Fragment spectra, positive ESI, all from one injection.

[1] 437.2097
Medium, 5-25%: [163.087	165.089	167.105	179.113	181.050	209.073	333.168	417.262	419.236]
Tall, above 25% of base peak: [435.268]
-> No confident formula. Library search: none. It comes off at 260 s.

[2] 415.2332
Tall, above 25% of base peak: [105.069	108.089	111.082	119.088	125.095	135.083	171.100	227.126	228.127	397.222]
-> Precursor loses H2O to 397.222. Tentative composition C21H35O8+. It comes off at 265 s.

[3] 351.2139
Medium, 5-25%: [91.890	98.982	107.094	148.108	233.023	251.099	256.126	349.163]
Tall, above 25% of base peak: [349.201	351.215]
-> No confident formula. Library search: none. It comes off at 272 s.

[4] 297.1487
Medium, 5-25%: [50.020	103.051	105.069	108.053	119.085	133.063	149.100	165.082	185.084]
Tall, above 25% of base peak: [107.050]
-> Ion C19H21O3+, likely [M+H]+ of C19H20O3; structure open. Estimated probability 0.79. It comes off at 272 s.
Structure candidates for C19H20O3 [M+H]+, most likely first: 0.14 Platyphyllenone, O=C(C=CCCc1ccc(O)cc1)CCc1ccc(O)cc1; 0.86 other

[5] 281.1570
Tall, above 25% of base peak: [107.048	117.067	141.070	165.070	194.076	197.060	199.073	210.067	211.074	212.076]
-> No confident formula. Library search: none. It comes off at 277 s.

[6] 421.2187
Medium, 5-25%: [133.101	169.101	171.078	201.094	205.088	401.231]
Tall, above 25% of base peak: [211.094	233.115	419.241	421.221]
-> Fragments with one fitting formula: 169.101 C13H13+, 133.101 C10H13+. No confident formula. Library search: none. It comes off at 278 s.

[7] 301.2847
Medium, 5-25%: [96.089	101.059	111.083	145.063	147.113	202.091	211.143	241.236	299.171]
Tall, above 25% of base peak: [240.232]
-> Ion C17H37N2O2+, likely [M+H]+ of C17H36N2O2; structure open. Estimated probability 0.72. It comes off at 278 s.
Structure candidates, most likely first: 0.38 lauramidopropyl dimethylamine oxide, CCCCCCCCCCCC(=O)NCCC[N+](C)(C)[O-] as [M+H]+; 0.06 N-[3-(2-hydroxyethylamino)propyl]dodecanamide, CCCCCCCCCCCC(=O)NCCCNCCO as [M+H]+; 0.06 3-(dodecanoylamino)propyl-hydroxy-dimethylazanium, CCCCCCCCCCCC(=O)NCCC[N+](C)(C)O as [M]+; 0.50 other

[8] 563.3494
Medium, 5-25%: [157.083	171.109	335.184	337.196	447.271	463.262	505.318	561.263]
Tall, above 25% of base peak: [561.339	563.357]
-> No confident formula. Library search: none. It comes off at 281 s.

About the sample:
Species named by the depositors: Homo sapiens
Acquired on: maXis
Study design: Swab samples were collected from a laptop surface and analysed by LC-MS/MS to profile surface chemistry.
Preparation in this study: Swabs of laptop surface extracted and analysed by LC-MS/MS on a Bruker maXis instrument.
Setting: laptop surface
Material: laptop surface swab
Data set: laptop v3
Tags: Laptop
Repository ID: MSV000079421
